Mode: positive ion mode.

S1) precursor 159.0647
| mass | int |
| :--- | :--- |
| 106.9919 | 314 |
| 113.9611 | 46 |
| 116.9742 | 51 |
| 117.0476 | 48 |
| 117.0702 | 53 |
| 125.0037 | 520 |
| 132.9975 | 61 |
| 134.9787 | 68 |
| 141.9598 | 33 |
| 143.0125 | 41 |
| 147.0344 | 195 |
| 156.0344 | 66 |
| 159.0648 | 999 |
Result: Ion formula probably C7H11O4+. This scan alone may not settle the call. Elutes at 2.4 min.

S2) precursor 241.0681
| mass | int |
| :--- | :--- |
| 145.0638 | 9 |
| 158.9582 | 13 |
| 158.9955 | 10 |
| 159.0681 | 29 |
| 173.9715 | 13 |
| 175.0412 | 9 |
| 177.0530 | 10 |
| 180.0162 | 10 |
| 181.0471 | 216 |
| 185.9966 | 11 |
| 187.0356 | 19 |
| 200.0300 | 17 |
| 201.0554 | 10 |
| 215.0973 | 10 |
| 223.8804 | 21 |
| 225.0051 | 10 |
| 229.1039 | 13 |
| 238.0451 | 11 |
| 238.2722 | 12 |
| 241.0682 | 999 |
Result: [M+Na]+ of C9H14O6; best candidate, uncertain: triacetin, CC(=O)OCC(COC(C)=O)OC(C)=O. Elutes at 2.4 min.
Ranked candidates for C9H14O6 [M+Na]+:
  triacetin, CC(=O)OCC(COC(C)=O)OC(C)=O: 57%
  dimethyl 3-acetyloxypentanedioate, COC(=O)CC(CC(=O)OC)OC(C)=O: 7%
  something else: 36%
Annotated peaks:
  177.0530 C8H10NaO3+ loss of CH2O2 + H2O
  181.0471 C7H10NaO4+ loss of C2H4O2
  241.0682 C9H14NaO6+ (precursor)

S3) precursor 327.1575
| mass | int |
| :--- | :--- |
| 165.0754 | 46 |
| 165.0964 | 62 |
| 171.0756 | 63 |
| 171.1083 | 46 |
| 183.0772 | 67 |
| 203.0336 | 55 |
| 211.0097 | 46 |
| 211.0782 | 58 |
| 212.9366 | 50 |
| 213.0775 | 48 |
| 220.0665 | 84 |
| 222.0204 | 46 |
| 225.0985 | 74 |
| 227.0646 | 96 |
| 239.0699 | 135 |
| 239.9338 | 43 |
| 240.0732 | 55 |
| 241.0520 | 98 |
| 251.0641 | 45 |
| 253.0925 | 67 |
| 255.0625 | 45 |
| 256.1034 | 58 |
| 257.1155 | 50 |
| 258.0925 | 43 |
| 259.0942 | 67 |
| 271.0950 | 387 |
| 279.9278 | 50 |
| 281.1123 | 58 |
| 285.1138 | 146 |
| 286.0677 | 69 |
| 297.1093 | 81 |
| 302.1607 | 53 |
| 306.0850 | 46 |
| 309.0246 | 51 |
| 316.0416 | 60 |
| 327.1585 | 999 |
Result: Ion formula probably C20H23O4+. This scan alone may not settle the call. Elutes at 2.1 min.

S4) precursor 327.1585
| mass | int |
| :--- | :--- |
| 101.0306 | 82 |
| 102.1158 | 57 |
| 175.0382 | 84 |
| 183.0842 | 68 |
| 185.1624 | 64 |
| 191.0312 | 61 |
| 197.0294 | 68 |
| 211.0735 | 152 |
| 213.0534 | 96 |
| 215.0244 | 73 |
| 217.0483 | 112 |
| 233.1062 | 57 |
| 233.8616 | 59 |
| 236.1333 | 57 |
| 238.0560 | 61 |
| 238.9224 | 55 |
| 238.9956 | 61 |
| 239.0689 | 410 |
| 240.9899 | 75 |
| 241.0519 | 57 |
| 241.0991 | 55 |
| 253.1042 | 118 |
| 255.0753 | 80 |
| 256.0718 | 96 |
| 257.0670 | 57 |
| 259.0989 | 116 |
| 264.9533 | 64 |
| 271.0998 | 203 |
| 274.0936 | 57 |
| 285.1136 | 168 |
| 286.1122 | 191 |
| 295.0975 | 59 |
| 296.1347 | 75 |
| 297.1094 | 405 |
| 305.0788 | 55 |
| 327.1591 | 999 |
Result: Ion formula probably C20H23O4+. Elutes at 2.3 min.

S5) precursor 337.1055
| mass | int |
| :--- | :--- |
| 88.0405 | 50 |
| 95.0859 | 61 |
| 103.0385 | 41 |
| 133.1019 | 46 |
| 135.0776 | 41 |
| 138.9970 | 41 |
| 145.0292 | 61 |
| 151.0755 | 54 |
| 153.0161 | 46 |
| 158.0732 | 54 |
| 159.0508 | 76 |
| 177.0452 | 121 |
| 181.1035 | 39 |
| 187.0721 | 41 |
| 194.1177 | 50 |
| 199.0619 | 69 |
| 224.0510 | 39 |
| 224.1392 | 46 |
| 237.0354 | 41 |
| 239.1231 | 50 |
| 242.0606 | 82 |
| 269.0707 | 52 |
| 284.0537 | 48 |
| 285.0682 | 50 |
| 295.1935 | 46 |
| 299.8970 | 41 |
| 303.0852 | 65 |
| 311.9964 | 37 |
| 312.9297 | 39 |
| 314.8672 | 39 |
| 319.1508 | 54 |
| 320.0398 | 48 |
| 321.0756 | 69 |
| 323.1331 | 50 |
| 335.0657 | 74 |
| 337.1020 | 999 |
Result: Low-mass fragments fit 133.1019 C10H13+, 103.0385 C4H7O3+, 95.0859 C7H11+, 88.0405 C3H6NO2+. Elutes at 2.3 min.

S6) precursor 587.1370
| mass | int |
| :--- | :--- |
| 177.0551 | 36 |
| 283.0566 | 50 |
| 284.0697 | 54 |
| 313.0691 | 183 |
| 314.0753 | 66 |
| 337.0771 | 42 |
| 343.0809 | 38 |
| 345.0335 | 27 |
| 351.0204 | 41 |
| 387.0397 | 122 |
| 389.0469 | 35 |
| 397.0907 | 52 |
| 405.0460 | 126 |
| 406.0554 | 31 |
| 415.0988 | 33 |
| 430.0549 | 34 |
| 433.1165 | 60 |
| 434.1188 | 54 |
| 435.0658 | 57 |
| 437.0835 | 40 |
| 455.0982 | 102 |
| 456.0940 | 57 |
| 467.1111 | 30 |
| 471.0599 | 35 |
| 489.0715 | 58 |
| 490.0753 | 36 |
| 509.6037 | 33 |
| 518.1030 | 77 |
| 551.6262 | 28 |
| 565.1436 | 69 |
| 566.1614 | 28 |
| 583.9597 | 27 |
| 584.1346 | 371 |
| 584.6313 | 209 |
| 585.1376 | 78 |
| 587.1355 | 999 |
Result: Ion formula probably C26H28NaO14+. Elutes at 2.3 min.
Ranked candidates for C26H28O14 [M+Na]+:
  O=c1cc(-c2ccc(O)cc2)oc2c(C3OC(CO)C(O)C(O)C3OC3OC(CO)C(O)C3O)c(O)cc(O)c12: 17%
  Isovitexin 2''-O-arabinoside, O=c1cc(-c2ccc(O)cc2)oc2cc(O)c(C3OC(CO)C(O)C(O)C3OC3OCC(O)C(O)C3O)c(O)c12: 4%
  O=c1cc(-c2ccc(O)cc2)oc2cc(O)c(C3OC(CO)C(O)C(O)C3OC3COC(O)C(O)C3O)c(O)c12: 4%
  something else: 75%
Annotated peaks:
  177.0551 C10H9O3+
  283.0566 C14H12NaO5+
  337.0771 C12H17O11+
  345.0335 C18H10NaO6+
  351.0204 C11H11O13+
  433.1165 C21H21O10+ loss of C5H7NaO4
  435.0658 C21H16NaO9+ loss of C5H12O5
  467.1111 C19H24NaO12+ loss of C7H4O2
  587.1355 C26H28NaO14+ (precursor)

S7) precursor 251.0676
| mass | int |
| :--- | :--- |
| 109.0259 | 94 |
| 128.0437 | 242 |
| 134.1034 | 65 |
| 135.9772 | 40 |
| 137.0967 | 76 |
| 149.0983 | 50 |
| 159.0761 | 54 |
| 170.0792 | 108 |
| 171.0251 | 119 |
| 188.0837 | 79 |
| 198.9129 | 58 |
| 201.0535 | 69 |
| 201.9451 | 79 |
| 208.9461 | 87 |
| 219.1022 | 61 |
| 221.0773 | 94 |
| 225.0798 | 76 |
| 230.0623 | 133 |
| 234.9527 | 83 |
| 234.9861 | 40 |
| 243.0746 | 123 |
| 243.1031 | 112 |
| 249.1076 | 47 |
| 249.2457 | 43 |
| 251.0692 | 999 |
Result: Composition C14H12NaO3+; not identified further. This ion alone may not settle the call. Elutes at 2.1 min.

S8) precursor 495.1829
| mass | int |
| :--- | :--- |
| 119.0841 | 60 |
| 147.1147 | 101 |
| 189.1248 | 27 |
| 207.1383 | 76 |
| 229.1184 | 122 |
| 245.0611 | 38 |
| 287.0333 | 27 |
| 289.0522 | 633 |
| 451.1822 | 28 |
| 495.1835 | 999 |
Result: Likely formula C22H32O11 ([M+Na]+, ion C22H32NaO11+). This scan alone may not settle the call. Elutes at 2.1 min.
Annotated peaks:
  189.1248 C11H18NaO+
  207.1383 C13H19O2+
  229.1184 C13H18NaO2+
  289.0522 C9H14NaO9+
  495.1835 C22H32NaO11+ (precursor)

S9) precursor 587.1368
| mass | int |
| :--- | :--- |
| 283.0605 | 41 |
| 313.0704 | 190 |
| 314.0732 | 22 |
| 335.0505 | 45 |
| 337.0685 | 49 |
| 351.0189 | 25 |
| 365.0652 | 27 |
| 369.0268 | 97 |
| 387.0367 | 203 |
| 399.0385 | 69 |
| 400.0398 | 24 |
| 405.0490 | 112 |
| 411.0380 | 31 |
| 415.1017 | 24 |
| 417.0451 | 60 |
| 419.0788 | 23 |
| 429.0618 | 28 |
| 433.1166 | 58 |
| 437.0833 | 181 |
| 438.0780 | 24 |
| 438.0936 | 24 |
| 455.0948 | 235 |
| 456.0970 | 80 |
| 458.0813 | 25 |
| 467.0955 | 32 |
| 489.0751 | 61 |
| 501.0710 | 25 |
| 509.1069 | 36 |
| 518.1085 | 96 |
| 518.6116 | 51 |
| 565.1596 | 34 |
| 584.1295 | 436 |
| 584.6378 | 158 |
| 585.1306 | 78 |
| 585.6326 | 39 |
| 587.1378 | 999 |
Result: Likely formula C26H28O14 ([M+Na]+, ion C26H28NaO14+). Elutes at 2.2 min.
Annotated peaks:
  283.0605 C16H11O5+
  335.0505 C17H12NaO6+
  387.0367 C18H11O10+
  455.0948 C21H20NaO10+ loss of C5H8O4
  587.1378 C26H28NaO14+ (precursor)

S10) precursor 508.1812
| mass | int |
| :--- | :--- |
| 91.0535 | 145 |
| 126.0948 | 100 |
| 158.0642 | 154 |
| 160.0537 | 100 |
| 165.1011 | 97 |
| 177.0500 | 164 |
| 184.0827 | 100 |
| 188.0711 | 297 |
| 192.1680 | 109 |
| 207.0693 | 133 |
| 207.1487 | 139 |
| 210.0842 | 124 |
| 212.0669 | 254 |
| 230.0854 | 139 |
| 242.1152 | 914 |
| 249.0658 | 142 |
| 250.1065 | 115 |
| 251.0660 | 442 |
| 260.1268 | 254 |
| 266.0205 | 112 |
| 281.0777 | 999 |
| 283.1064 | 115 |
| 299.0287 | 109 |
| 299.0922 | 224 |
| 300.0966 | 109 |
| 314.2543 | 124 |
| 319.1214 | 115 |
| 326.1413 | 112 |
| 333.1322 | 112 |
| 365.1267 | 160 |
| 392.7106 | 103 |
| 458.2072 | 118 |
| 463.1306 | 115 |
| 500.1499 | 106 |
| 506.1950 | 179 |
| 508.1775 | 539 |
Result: Likely formula C24H29NO11 ([M+H]+, ion C24H30NO11+). This scan alone may not settle the call. Elutes at 2.1 min.
Annotated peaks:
  91.0535 C7H7+
  184.0827 C5H14NO6+
  188.0711 C11H10NO2+
  230.0854 C6H16NO8+
  250.1065 C13H16NO4+
  260.1268 C15H18NO3+
  299.0922 C17H15O5+
  319.1214 C10H23O11+ loss of C14H7N
  333.1322 C18H21O6+ loss of C6H9NO5
  508.1775 C24H30NO11+ (precursor)

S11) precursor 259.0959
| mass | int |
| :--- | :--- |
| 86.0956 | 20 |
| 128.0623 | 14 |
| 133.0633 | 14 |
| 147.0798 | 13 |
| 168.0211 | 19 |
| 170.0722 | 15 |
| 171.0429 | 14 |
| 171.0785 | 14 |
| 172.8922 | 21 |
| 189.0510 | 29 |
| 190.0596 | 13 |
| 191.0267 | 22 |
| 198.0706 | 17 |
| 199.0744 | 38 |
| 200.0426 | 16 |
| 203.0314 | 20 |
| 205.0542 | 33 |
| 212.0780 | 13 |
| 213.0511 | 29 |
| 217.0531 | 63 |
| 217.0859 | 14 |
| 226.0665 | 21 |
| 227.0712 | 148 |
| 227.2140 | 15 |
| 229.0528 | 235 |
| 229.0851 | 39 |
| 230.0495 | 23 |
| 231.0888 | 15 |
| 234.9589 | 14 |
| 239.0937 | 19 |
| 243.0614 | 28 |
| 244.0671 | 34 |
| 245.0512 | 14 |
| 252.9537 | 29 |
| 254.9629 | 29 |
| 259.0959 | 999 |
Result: Composition C15H15O4+; not identified further. This scan alone may not settle the call. Elutes at 2.3 min.

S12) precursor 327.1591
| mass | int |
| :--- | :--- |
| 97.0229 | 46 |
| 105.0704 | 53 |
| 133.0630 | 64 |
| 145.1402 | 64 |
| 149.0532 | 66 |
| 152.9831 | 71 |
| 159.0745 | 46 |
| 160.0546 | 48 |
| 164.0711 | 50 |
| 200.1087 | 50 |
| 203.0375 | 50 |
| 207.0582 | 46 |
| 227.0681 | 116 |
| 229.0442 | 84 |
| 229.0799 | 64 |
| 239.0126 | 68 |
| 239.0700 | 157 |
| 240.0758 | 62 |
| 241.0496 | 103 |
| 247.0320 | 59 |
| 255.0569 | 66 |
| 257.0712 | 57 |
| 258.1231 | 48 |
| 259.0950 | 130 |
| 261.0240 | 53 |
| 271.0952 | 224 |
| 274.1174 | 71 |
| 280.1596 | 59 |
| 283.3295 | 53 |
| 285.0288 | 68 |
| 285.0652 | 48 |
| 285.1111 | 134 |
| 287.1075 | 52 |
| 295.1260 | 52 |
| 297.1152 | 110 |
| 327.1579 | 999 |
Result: Likely formula C20H22O4 ([M+H]+, ion C20H23O4+). Elutes at 2.3 min.

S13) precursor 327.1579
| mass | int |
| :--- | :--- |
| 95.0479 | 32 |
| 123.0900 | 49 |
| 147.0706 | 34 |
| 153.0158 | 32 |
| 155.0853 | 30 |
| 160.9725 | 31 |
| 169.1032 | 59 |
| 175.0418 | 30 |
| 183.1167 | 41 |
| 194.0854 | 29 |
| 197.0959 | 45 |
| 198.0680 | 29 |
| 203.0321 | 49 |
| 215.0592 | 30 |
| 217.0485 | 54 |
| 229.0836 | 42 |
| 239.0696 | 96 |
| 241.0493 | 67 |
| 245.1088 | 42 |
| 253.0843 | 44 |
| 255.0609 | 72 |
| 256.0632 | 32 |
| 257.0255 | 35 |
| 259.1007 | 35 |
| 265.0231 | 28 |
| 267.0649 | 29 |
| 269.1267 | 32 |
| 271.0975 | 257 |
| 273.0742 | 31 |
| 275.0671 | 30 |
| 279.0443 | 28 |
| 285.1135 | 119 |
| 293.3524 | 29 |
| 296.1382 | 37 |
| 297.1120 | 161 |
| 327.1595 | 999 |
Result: Ion formula probably C20H23O4+. Elutes at 2.2 min.
Ranked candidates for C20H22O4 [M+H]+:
  Dentatin, C=CC(C)(C)c1c2c(c(OC)c3ccc(=O)oc13)C=CC(C)(C)O2: 24%
  C=CC(C)(C)c1c(OC)c2c(c3ccc(=O)oc13)OC(C)(C)C=C2: 9%
  something else: 67%
Annotated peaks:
  95.0479 C6H7O+
  155.0853 C12H11+ loss of C8H12O4
  183.1167 C14H15+ loss of C6H8O4
  197.0959 C14H13O+ loss of C6H10O3
  203.0321 C11H7O4+ loss of C9H16
  217.0485 C12H9O4+ loss of C8H14
  229.0836 C14H13O3+ loss of C6H10O
  239.0696 C15H11O3+ loss of C5H12O
  241.0493 C14H9O4+ loss of C6H14
  253.0843 C16H13O3+ loss of C4H10O
  271.0975 C16H15O4+ loss of C4H8
  285.1135 C17H17O4+ loss of C3H6
  297.1120 C18H17O4+ loss of C2H6
  327.1595 C20H23O4+ (precursor)

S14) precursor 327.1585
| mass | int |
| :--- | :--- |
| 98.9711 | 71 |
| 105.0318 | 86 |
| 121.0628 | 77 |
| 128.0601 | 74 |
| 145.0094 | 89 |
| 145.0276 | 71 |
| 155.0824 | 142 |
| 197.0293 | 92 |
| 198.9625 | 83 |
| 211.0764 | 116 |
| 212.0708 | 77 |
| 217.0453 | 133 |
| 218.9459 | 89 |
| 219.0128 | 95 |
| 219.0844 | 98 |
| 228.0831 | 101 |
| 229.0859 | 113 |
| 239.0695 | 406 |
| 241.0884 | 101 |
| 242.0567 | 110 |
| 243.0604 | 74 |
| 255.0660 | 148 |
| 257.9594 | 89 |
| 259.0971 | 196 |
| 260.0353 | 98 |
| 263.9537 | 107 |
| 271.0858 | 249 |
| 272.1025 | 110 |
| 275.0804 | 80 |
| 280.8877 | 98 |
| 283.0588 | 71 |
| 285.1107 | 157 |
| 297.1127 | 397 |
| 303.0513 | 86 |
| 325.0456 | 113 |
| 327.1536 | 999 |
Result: Mass differences fit C3H6 to 285.1107, C5H8 to 259.0971. Elutes at 2.3 min.

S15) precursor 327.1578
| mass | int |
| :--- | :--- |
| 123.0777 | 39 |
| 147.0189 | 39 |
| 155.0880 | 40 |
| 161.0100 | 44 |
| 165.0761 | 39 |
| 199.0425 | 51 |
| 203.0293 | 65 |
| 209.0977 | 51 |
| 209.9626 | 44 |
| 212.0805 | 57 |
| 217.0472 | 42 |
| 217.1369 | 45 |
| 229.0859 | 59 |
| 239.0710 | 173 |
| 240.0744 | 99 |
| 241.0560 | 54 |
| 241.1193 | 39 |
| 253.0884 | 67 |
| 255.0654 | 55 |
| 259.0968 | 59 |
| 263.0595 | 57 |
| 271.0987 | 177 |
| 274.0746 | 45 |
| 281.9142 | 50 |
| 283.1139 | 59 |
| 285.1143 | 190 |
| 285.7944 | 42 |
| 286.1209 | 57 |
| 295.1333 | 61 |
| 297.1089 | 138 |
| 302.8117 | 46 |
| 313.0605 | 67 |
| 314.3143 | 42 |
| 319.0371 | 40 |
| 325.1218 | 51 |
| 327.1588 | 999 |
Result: Ion formula probably C20H23O4+. Elutes at 2.2 min.

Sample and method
Sample origin: Citrus sinensis
Mass spectrometer: maXis 4G
Preparation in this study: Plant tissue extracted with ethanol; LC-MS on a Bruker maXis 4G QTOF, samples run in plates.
Sample metadata: hlb disease rating: 3; material: Leaf; strain: Hamlin; genotype: rootstock: Swingle; health: Sick
Study: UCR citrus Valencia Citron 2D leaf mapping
